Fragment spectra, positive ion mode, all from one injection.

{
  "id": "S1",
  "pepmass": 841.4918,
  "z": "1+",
  "peaks": [[69.0341,11,"C4H5O+"],[81.0339,18,"C5H5O+"],[85.0288,5,"C4H5O2+"],[97.0287,5,"C5H5O2+"],[109.0286,16,"C6H5O2+"],[127.0390,13,"C6H7O3+"],[133.1011,4,"C10H13+"],[191.1791,26,"C14H23+"],[201.1629,4],[203.1425,5,"C14H19O+"],[203.1786,8,"C15H23+"],[207.1734,6,"C14H23O+"],[219.0278,7,"C11H7O5+"],[231.1739,8,"C16H23O+"],[235.0228,6,"C11H7O6+"],[236.0265,6],[249.1853,7,"C16H25O2+"],[273.0031,4],[276.0249,4],[277.0337,60,"C13H9O7+"],[278.0370,37],[279.0392,23],[291.0135,5,"C13H7O8+"],[303.0129,51],[304.0164,32],[305.0184,21],[319.0066,9],[321.0152,5],[393.0797,4,"C18H17O10+"],[395.0876,5],[409.3452,9,"C29H45O+"],[421.3451,15,"C30H45O+"],[423.3610,5,"C30H47O+"],[427.3575,12,"C29H47O2+"],[439.3562,100,"C30H47O2+"],[457.3667,21,"C30H49O3+"]]
}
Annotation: Tentative composition C44H73O15+. Confidence 0.65. Elutes at 5.2 min.

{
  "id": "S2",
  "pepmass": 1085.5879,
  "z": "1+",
  "peaks": [[83.0496,51,"C5H7O+"],[85.0289,9,"C4H5O2+"],[91.0395,5,"C3H7O3+"],[95.0857,3],[97.0288,7,"C5H5O2+"],[109.0288,2],[121.1011,4],[127.0389,10,"C6H7O3+"],[133.1008,2],[135.1168,3],[145.0494,18,"C6H9O4+"],[147.1167,3],[163.0599,22,"C6H11O5+"],[163.1484,2],[175.1474,3],[189.1636,4],[191.1790,22,"C14H23+"],[201.1630,3],[203.1432,5,"C14H19O+"],[203.1792,7,"C15H23+"],[205.1583,3],[207.1740,6,"C14H23O+"],[213.1631,3],[217.1583,3],[217.1947,4],[219.1745,3],[227.0912,7,"C11H15O5+"],[231.1734,8,"C16H23O+"],[245.1014,55,"C11H17O6+"],[249.1837,9,"C16H25O2+"],[409.3447,9,"C29H45O+"],[421.3466,15,"C30H45O+"],[423.3604,9,"C30H47O+"],[427.3571,11,"C29H47O2+"],[439.3561,100,"C30H47O2+"],[457.3663,31,"C30H49O3+"]]
}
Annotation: Tentative composition C55H89O21+. Confidence 0.79. Elutes at 5.5 min.

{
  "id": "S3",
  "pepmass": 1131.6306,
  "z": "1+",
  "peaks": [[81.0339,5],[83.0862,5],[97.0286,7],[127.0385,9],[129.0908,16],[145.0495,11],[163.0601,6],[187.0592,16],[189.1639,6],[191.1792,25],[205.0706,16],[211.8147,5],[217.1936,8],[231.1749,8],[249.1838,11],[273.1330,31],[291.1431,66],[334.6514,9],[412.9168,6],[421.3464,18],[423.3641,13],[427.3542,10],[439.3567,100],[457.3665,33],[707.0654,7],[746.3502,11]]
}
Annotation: Low-mass fragments fit 97.0286 C5H5O2+, 83.0862 C6H11+, 81.0339 C5H5O+. No formula scored well. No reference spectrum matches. Elutes at 5.5 min.

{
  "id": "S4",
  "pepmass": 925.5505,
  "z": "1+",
  "peaks": [[101.0315,3],[121.1011,4],[163.1469,3],[191.1431,4,"C13H19O+"],[191.1792,20,"C14H23+"],[203.1432,7,"C14H19O+"],[203.1786,8,"C15H23+"],[207.1741,6,"C14H23O+"],[215.1797,4,"C16H23+"],[221.0461,4],[229.1065,6,"C11H17O5+"],[231.1723,7],[247.1174,11,"C11H19O6+"],[249.1844,7,"C16H25O2+"],[409.3477,9,"C29H45O+"],[421.3450,17,"C30H45O+"],[427.3565,11,"C29H47O2+"],[439.3565,100,"C30H47O2+"],[457.3685,20,"C30H49O3+"],[643.6022,4],[757.3975,4,"C38H61O15+"]]
}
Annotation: Tentative composition C49H81O16+. Confidence 0.58. Elutes at 5.6 min.

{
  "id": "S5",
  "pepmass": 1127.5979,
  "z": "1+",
  "peaks": [[81.0339,2],[83.0495,32,"C5H7O+"],[85.0287,4,"C4H5O2+"],[97.0284,5,"C5H5O2+"],[109.0287,4,"C6H5O2+"],[121.1011,2],[127.0389,15,"C6H7O3+"],[133.0493,7,"C5H9O4+"],[133.1011,3],[135.1168,3],[145.0491,12,"C6H9O4+"],[147.1169,4,"C11H15+"],[163.1478,3],[187.0598,30,"C8H11O5+"],[189.1638,5,"C14H21+"],[191.1792,23,"C14H23+"],[201.1633,4],[203.1425,4],[203.1793,8,"C15H23+"],[205.0703,68,"C8H13O6+"],[207.1739,7,"C14H23O+"],[213.1633,2],[215.1791,3],[217.1948,3],[219.1742,3],[227.0911,3],[231.1736,7,"C16H23O+"],[245.1015,35,"C11H17O6+"],[249.1840,8,"C16H25O2+"],[349.1111,4],[409.3453,9,"C29H45O+"],[421.3455,19,"C30H45O+"],[423.3594,8,"C30H47O+"],[427.3566,11,"C29H47O2+"],[439.3561,100,"C30H47O2+"],[457.3666,24,"C30H49O3+"]]
}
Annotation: Tentative composition C57H91O22+. Confidence 0.83. Elutes at 5.7 min.

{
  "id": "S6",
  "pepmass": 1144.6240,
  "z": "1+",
  "peaks": [[83.0497,32,"C5H7O+"],[85.0287,6,"C4H5O2+"],[97.0287,4],[109.0284,5,"C6H5O2+"],[109.1013,3],[127.0391,15,"C6H7O3+"],[133.0492,9,"C5H9O4+"],[135.1165,4],[145.0491,12,"C6H9O4+"],[147.1172,3],[163.1479,4],[187.0598,37,"C8H11O5+"],[189.1635,4],[191.1793,23,"C14H23+"],[203.1429,4],[203.1793,8,"C15H23+"],[205.0703,91,"C8H13O6+"],[207.1737,8,"C14H23O+"],[215.1777,3],[217.1954,3],[219.1734,3],[227.0905,5,"C11H15O5+"],[231.1732,5,"C16H23O+"],[245.1016,44,"C11H17O6+"],[249.1848,5,"C16H25O2+"],[349.1122,8,"C14H21O10+"],[409.3482,8],[421.3461,18,"C30H45O+"],[423.3601,9,"C30H47O+"],[427.3547,10,"C29H47O2+"],[439.3562,100,"C30H47O2+"],[457.3672,37,"C30H49O3+"],[517.3831,4,"C39H49+"],[747.6722,5],[747.7922,4],[1062.8870,3]]
}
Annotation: Tentative composition C57H94NO22+. Another ion of the same compound would help confirm this. Confidence 0.81. Elutes at 5.7 min.

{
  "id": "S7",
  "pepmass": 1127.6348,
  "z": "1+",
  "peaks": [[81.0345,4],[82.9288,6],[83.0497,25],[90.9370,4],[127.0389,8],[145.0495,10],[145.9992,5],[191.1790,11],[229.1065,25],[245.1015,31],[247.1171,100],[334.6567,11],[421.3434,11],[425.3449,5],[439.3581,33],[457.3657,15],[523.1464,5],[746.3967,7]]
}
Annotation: Low-mass fragments fit 127.0389 C6H7O3+, 83.0497 C5H7O+. No formula scored well. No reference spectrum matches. Elutes at 5.8 min.

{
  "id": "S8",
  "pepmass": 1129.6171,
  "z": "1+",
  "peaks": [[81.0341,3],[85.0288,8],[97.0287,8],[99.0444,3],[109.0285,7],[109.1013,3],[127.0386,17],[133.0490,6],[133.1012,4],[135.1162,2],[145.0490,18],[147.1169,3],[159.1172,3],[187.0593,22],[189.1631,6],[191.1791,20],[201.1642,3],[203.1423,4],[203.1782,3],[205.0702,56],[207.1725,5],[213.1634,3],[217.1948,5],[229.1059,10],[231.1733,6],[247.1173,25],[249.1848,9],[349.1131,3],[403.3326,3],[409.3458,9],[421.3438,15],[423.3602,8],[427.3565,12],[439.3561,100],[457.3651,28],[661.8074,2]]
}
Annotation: Low-mass fragments fit 109.0285 C6H5O2+, 97.0287 C5H5O2+, 85.0288 C4H5O2+. No formula scored well. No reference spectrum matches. Elutes at 5.8 min.

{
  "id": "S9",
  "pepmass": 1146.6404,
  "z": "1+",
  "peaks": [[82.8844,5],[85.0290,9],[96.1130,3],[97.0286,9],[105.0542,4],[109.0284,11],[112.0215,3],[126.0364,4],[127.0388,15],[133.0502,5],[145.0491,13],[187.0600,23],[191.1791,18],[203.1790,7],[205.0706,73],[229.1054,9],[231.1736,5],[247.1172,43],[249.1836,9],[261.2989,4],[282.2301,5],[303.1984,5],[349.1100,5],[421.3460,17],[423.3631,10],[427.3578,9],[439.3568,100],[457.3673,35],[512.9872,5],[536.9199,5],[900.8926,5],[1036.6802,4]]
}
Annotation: Low-mass fragments fit 127.0388 C6H7O3+, 109.0284 C6H5O2+, 97.0286 C5H5O2+, 85.0290 C4H5O2+. No formula scored well. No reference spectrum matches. Elutes at 5.8 min.

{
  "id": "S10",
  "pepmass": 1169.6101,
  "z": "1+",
  "peaks": [[81.0340,7,"C5H5O+"],[83.0496,18,"C5H7O+"],[85.0289,4],[95.0858,4,"C7H11+"],[97.0286,11,"C5H5O2+"],[107.0855,3],[109.0285,29,"C6H5O2+"],[121.1008,3],[127.0390,22,"C6H7O3+"],[133.1011,3],[145.0490,5,"C6H9O4+"],[163.1475,3],[169.0492,9,"C8H9O4+"],[175.1472,3],[187.0599,26,"C8H11O5+"],[189.1635,6,"C14H21+"],[191.1789,27,"C14H23+"],[201.1631,5,"C15H21+"],[203.1432,4],[203.1794,7,"C15H23+"],[205.1571,4],[207.1746,3],[217.1947,3],[219.1741,3],[229.0706,12,"C10H13O6+"],[231.1740,9,"C16H23O+"],[245.1023,14,"C11H17O6+"],[247.0807,41,"C10H15O7+"],[247.1175,4,"C11H19O6+"],[249.1846,7,"C16H25O2+"],[409.3452,9,"C29H45O+"],[421.3456,21,"C30H45O+"],[423.3602,7,"C30H47O+"],[427.3586,10,"C29H47O2+"],[439.3565,100,"C30H47O2+"],[457.3674,21,"C30H49O3+"]]
}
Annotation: Tentative composition C54H93N2O25+. Another ion of the same compound would help confirm this. Confidence 0.81. Elutes at 5.8 min.

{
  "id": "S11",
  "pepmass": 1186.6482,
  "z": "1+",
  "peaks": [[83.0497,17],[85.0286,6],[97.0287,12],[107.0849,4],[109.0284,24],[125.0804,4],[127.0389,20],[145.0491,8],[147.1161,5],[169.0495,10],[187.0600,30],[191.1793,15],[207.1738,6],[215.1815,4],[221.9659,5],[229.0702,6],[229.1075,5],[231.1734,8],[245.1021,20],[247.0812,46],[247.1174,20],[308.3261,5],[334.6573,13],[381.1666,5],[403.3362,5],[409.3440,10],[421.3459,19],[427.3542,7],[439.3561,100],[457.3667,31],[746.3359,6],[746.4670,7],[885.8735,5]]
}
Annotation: Low-mass fragments fit 147.1161 C11H15+, 127.0389 C6H7O3+, 109.0284 C6H5O2+, 97.0287 C5H5O2+, 85.0286 C4H5O2+, 83.0497 C5H7O+. No formula scored well. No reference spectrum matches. Elutes at 5.8 min.

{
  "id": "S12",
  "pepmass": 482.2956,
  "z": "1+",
  "peaks": [[55.0550,7,"C4H7+"],[57.0343,8,"C3H5O+"],[57.0705,13,"C4H9+"],[69.0341,15,"C4H5O+"],[71.0861,31,"C5H11+"],[73.0252,9],[73.0289,64,"C3H5O2+"],[81.0706,11,"C6H9+"],[83.0861,22,"C6H11+"],[85.0289,100,"C4H5O2+"],[95.0859,22,"C7H11+"],[97.0287,83,"C5H5O2+"],[97.1015,67,"C7H13+"],[115.0391,49,"C5H7O3+"],[127.0390,55,"C6H7O3+"],[128.8931,7],[133.0493,69,"C5H9O4+"],[145.0494,90,"C6H9O4+"],[150.0758,11,"C5H12NO4+"],[153.1636,11,"C11H21+"],[163.0598,42,"C6H11O5+"],[171.1742,23,"C11H23O+"],[195.2442,8],[208.0780,8],[223.0608,12,"C11H11O5+"],[241.0708,21,"C11H13O6+"],[259.0804,22,"C11H15O7+"],[297.2048,8],[333.2297,10],[447.3271,9]]
}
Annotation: C22H44NO10+; most likely C22H40O10 as [M+NH4]+. No structure assigned. This scan alone may not settle the call. Confidence 0.89. Elutes at 5.9 min.

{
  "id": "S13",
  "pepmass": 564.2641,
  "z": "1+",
  "peaks": [[53.0387,3],[57.0343,6,"C3H5O+"],[69.0341,4],[93.0700,6,"C7H9+"],[95.0496,6,"C6H7O+"],[100.9562,4],[107.0857,5,"C8H11+"],[109.1014,4,"C8H13+"],[111.0443,11,"C6H7O2+"],[129.0545,6,"C6H9O3+"],[133.1010,41,"C10H13+"],[139.0386,5,"C7H7O3+"],[151.1116,69,"C10H15O+"],[157.0494,7,"C7H9O4+"],[169.1219,6,"C10H17O2+"],[171.0649,11,"C8H11O4+"],[177.0888,6],[199.0596,63,"C9H11O5+"],[207.0971,6],[217.0703,100,"C9H13O6+"],[235.0814,6,"C9H15O7+"],[307.1537,9,"C17H23O5+"],[354.8223,5],[367.1755,16,"C19H27O7+"],[403.7999,5]]
}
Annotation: Tentative composition C25H42NO13+. Confidence 0.57. Elutes at 6.0 min.

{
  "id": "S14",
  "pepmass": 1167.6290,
  "peaks": [[189.1626,4],[191.1791,11,"C14H23+"],[203.1790,5,"C15H23+"],[207.1734,5,"C14H23O+"],[213.1643,2],[227.0913,10,"C11H15O5+"],[231.1740,4,"C16H23O+"],[245.1014,100,"C11H17O6+"],[249.1842,5,"C16H25O2+"],[407.1519,2],[409.3493,5],[421.3459,12,"C30H45O+"],[423.3607,8,"C30H47O+"],[425.3418,2],[427.3553,7,"C29H47O2+"],[434.2029,3],[439.3560,90,"C30H47O2+"],[455.3507,5,"C30H47O3+"],[457.3662,26,"C30H49O3+"],[517.3961,2],[960.0809,3],[1161.1082,2]]
}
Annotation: Tentative composition C55H95N2O24+. Another ion of the same compound would help confirm this. Confidence 0.72. Elutes at 6.2 min.

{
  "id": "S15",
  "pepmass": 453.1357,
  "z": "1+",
  "peaks": [[55.0549,5,"C4H7+"],[69.0341,2],[81.0340,3],[83.0860,15,"C6H11+"],[85.0287,4,"C4H5O2+"],[89.0296,2],[90.8701,2],[91.0394,3],[95.0859,2],[111.0442,3],[111.0805,5,"C7H11O+"],[127.0000,11,"C3H4NaO4+"],[127.0388,5,"C6H7O3+"],[129.0909,14,"C7H13O2+"],[139.0385,6,"C7H7O3+"],[145.0495,7,"C6H9O4+"],[157.0492,9,"C7H9O4+"],[161.0203,3],[179.0313,5,"C7H8NaO4+"],[187.0595,4,"C8H11O5+"],[205.0706,6,"C8H13O6+"],[221.0408,4,"C9H10NaO5+"],[281.1373,3],[289.1042,5,"C14H18NaO5+"],[303.1196,4,"C15H20NaO5+"],[327.1433,12,"C16H23O7+"],[349.1252,77,"C16H22NaO7+"],[367.1368,7,"C16H24NaO8+ (C3H2O3 lost)"],[407.1286,5,"C18H24NaO9+ (CH2O2 lost)"],[407.2798,3],[409.1459,35,"C18H26NaO9+ (CO2 lost)"],[453.1361,100,"C19H26NaO11+ precursor"]]
}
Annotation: Tentative composition C19H26NaO11+. Confidence 0.81. Elutes at 6.2 min.

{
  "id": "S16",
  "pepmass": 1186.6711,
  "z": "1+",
  "peaks": [[83.0496,19,"C5H7O+"],[85.0289,2],[97.0288,4,"C5H5O2+"],[127.0389,6,"C6H7O3+"],[145.0492,9,"C6H9O4+"],[147.1166,2],[175.0966,2],[189.1632,3],[191.1790,16,"C14H23+"],[203.1425,2],[203.1790,5,"C15H23+"],[207.1740,4,"C14H23O+"],[217.1948,2],[227.0910,2],[229.1066,20,"C11H17O5+"],[231.1737,5,"C16H23O+"],[245.1014,24,"C11H17O6+"],[247.1171,100,"C11H19O6+"],[249.1837,5,"C16H25O2+"],[391.1584,2],[409.3465,6,"C29H45O+"],[421.3456,13,"C30H45O+"],[423.3605,7,"C30H47O+"],[427.3567,9,"C29H47O2+"],[439.3563,79,"C30H47O2+"],[457.3666,27,"C30H49O3+"],[517.3855,2]]
}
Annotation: Tentative composition C60H100NO22+. Another ion of the same compound would help confirm this. Confidence 0.85. Elutes at 6.2 min.

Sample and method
Sample origin: Acer saccharum
Instrument: Orbitrap Fusion
Run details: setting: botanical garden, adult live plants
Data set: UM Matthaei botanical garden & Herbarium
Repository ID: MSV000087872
